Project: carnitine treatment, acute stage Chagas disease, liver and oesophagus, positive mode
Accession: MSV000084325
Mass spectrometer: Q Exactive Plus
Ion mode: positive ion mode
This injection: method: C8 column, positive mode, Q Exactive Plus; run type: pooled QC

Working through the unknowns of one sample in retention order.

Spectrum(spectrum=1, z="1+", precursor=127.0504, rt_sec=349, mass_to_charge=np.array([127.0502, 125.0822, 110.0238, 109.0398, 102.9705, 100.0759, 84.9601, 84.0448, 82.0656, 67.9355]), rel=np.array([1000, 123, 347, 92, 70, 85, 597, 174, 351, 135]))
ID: Neutral losses: NH3 to 110.0238, H2O to 109.0398, HNCO to 84.0448. Ion C5H7N2O2+, likely [M+H]+ of C5H6N2O2; structure open.

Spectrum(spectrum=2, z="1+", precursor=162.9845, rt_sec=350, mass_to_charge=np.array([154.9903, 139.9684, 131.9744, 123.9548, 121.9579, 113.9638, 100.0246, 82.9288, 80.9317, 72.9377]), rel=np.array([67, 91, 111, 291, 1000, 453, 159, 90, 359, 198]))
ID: Likely inorganic or metal-containing ion. Estimated probability 0.80.

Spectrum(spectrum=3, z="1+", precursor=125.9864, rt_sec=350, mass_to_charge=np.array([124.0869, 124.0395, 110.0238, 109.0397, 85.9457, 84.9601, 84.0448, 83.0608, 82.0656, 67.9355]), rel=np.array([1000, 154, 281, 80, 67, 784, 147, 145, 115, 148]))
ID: Not annotated.

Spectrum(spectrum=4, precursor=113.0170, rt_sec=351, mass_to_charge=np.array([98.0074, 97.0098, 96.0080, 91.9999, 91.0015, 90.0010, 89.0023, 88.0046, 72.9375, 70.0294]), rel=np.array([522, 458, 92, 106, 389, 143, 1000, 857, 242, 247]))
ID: Unassigned.

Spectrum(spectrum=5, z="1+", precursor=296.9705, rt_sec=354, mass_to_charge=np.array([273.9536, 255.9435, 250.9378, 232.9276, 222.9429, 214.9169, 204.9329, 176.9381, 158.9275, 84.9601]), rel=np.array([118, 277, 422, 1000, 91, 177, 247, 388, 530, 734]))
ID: Likely inorganic or metal-containing ion. Estimated probability 0.80.

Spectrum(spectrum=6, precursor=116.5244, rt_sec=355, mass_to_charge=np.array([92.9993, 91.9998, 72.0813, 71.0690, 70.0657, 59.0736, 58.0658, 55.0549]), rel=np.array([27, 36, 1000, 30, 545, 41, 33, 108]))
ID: No confident match or formula.

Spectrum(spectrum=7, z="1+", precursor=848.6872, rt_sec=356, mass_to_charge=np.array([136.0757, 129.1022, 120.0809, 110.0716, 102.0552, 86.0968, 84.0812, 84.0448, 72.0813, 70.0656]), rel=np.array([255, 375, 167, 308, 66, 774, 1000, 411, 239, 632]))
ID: Ion formula probably C49H96NNaO6P+. Another ion of the same compound would help confirm this. Estimated probability 0.72.

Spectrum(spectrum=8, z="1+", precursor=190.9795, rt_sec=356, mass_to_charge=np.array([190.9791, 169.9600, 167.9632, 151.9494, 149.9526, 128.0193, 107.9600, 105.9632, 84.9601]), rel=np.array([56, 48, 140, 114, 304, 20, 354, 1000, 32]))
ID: Likely inorganic or metal-containing ion. Estimated probability 0.80.

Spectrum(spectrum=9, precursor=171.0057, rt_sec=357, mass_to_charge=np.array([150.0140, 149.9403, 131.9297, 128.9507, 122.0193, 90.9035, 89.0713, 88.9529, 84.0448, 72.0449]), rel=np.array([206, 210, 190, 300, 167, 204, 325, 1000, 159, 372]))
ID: Unknown.

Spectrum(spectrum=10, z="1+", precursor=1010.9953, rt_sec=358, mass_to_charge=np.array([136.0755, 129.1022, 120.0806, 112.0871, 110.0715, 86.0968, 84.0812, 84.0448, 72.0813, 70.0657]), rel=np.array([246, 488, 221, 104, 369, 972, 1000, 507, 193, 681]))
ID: Low-mass fragments fit 129.1022 C6H13N2O+, 120.0806 C8H10N+, 110.0715 C5H8N3+, 86.0968 C5H12N+, 84.0812 C5H10N+, 84.0448 C4H6NO+, 72.0813 C4H10N+, 70.0657 C4H8N+. Possible markers: 120.0806 (phenylalanine immonium), 110.0715 (histidine immonium), 86.0968 (leucine or isoleucine immonium).

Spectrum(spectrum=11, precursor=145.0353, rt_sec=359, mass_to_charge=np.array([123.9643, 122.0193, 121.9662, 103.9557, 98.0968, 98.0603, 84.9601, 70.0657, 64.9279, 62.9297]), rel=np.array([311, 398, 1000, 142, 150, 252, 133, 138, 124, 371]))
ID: Likely inorganic or metal-containing ion. A better scan would help confirm this. Estimated probability 0.78.

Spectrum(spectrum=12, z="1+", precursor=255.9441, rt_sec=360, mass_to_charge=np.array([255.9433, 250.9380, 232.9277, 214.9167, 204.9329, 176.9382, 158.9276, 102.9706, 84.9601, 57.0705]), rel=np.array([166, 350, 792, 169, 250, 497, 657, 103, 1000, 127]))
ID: Likely inorganic or metal-containing ion. Estimated probability 0.80.

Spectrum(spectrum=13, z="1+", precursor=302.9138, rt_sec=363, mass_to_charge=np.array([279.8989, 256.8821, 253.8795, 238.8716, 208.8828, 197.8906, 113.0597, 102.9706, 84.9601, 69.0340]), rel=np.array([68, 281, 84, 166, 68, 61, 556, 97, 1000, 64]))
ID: Likely inorganic or metal-containing ion. Estimated probability 0.80.

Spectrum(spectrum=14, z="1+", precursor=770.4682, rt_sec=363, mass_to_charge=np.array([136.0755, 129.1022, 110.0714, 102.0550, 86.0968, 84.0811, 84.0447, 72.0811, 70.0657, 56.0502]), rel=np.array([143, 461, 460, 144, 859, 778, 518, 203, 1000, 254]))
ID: Low-mass fragments fit 129.1022 C6H13N2O+, 110.0714 C5H8N3+, 86.0968 C5H12N+, 84.0811 C5H10N+, 84.0447 C4H6NO+, 72.0811 C4H10N+, 70.0657 C4H8N+, 56.0502 C3H6N+. Possible markers: 110.0714 (histidine immonium), 86.0968 (leucine or isoleucine immonium), 84.0811 (lysine or pipecolate immonium).

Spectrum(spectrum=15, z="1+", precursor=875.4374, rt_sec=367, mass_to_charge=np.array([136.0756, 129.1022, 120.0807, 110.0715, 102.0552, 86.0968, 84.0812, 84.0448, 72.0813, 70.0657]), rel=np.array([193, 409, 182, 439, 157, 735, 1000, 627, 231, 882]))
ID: Low-mass fragments fit 136.0756 C8H10NO+, 129.1022 C6H13N2O+, 110.0715 C5H8N3+, 86.0968 C5H12N+, 84.0812 C5H10N+, 84.0448 C4H6NO+, 72.0813 C4H10N+, 70.0657 C4H8N+. Possible markers: 136.0756 (tyrosine immonium), 110.0715 (histidine immonium), 86.0968 (leucine or isoleucine immonium).

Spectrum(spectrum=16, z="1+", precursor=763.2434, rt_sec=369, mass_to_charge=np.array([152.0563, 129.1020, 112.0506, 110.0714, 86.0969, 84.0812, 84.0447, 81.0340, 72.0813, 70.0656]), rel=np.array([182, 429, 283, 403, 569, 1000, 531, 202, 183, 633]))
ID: Low-mass fragments fit 112.0506 C4H6N3O+, 110.0714 C5H8N3+, 86.0969 C5H12N+, 84.0812 C5H10N+, 84.0447 C4H6NO+, 81.0340 C5H5O+, 72.0813 C4H10N+, 70.0656 C4H8N+. Possible markers: 110.0714 (histidine immonium), 86.0969 (leucine or isoleucine immonium), 84.0812 (lysine or pipecolate immonium).

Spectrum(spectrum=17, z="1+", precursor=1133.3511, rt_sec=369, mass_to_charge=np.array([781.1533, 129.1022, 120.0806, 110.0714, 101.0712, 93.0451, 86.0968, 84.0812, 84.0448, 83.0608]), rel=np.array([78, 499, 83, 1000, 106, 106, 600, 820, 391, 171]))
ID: Low-mass fragments fit 129.1022 C6H13N2O+, 110.0714 C5H8N3+, 101.0712 C4H9N2O+, 93.0451 C5H5N2+, 86.0968 C5H12N+, 84.0812 C5H10N+, 84.0448 C4H6NO+, 83.0608 C4H7N2+. Possible markers: 110.0714 (histidine immonium), 86.0968 (leucine or isoleucine immonium), 84.0812 (lysine or pipecolate immonium).

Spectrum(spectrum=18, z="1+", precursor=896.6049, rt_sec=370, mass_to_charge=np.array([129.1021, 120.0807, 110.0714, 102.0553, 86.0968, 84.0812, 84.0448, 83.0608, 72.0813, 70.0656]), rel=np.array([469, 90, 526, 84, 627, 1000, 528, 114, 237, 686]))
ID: Low-mass fragments fit 120.0807 C8H10N+, 110.0714 C5H8N3+, 86.0968 C5H12N+, 84.0812 C5H10N+, 84.0448 C4H6NO+, 83.0608 C4H7N2+, 72.0813 C4H10N+, 70.0656 C4H8N+. Possible markers: 110.0714 (histidine immonium), 86.0968 (leucine or isoleucine immonium), 84.0812 (lysine or pipecolate immonium).

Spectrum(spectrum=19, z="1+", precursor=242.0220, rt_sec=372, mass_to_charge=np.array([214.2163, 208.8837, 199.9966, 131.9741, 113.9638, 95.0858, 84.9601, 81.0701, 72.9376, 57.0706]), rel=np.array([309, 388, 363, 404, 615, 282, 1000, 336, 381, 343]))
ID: Likely inorganic or metal-containing ion. Estimated probability 0.80.

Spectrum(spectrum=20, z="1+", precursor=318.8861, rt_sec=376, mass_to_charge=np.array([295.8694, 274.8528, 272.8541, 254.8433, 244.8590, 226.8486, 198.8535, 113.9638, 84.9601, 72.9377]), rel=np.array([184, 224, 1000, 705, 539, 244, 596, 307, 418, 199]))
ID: Likely inorganic or metal-containing ion. Estimated probability 0.80.

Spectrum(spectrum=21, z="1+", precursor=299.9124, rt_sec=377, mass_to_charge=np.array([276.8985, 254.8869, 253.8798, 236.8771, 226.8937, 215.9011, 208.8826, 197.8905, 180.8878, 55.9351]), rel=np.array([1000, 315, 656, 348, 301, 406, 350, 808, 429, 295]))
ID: Likely inorganic or metal-containing ion. Estimated probability 0.80.

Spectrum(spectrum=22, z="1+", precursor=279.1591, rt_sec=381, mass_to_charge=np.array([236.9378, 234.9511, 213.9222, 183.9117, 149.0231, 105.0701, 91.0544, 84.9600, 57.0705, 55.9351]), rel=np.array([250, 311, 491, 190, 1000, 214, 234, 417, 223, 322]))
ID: The ion is C16H23O4+. Some main peaks are unassigned, so the spectrum may be mixed.

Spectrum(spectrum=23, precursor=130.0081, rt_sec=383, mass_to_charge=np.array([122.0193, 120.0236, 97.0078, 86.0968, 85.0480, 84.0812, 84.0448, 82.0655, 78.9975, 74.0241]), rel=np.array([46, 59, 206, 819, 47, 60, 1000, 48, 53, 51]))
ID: Not annotated.

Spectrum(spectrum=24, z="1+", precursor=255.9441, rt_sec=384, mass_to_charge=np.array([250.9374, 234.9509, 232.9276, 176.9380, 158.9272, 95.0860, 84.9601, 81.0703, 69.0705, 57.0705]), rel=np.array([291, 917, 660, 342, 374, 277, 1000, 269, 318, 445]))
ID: No confident match or formula.

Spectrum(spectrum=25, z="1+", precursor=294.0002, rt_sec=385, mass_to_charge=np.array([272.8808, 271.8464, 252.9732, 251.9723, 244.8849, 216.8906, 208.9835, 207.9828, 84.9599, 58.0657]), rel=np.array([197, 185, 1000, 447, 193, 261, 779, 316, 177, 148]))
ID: Low-mass fragments fit 58.0657 C3H8N+.

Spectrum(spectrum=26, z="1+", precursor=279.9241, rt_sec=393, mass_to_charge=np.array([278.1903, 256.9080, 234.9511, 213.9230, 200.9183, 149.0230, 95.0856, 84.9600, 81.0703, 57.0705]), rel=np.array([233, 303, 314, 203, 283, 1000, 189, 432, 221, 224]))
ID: Low-mass fragments fit 57.0705 C4H9+.

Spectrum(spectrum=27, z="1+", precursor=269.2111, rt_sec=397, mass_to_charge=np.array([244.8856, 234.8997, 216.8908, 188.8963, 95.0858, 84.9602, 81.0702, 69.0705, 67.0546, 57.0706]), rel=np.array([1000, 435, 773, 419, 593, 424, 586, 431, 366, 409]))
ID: The ion is C16H29O3+. Estimated probability 0.97.

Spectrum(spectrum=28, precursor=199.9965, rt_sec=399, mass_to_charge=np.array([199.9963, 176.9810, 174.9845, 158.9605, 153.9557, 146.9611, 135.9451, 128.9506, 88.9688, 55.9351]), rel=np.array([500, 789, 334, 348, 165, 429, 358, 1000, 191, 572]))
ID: Likely inorganic or metal-containing ion. Estimated probability 0.80.

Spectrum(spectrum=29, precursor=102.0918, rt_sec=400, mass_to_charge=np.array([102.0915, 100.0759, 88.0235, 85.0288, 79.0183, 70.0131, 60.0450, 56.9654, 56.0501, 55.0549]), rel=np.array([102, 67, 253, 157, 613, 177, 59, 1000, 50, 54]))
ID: Fragments: 60.0450 C2H6NO+, 56.0501 C3H6N+, 55.0549 C4H7+. Ion formula probably C5H12NO+. Some main peaks are unassigned, so the spectrum may be mixed.

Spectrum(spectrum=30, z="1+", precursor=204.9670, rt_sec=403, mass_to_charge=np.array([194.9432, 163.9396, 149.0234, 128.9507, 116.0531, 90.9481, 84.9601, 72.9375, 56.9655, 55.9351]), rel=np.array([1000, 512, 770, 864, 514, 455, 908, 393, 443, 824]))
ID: Probably not a sample metabolite as such: iron adduct ion, FeC4H7NO5+. Estimated probability 0.94.

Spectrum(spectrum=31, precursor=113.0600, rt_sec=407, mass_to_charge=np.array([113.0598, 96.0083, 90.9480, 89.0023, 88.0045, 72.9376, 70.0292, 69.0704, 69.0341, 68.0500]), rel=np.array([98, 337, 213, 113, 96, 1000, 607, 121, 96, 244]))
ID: Neutral losses: CO2 to 69.0704. Ion formula probably C6H9O2+. This spectrum alone may not be enough to confirm it. Some main peaks are unassigned, so the spectrum may be mixed.

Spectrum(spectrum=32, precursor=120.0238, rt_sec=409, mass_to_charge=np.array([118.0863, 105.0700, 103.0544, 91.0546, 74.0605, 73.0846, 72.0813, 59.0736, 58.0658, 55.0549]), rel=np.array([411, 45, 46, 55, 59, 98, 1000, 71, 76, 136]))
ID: Low-mass fragments fit 55.0549 C4H7+.

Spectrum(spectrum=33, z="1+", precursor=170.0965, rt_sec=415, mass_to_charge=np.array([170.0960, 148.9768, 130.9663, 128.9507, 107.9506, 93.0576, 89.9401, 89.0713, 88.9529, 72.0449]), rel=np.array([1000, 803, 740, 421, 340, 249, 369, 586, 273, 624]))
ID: Ion formula probably C12H12N+. Some main peaks are unassigned, so the spectrum may be mixed.

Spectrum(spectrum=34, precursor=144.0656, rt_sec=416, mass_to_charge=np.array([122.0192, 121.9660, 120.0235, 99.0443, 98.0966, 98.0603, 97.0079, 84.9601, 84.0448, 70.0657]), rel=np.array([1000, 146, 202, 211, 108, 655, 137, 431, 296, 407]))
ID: Neutral losses: CH3NO to 99.0443, CH2O2 to 98.0603, C2H4O2 to 84.0448, C2H2O3 to 70.0657. The ion is C6H10NO3+. A better scan would help confirm this. Some main peaks are unassigned, so the spectrum may be mixed.
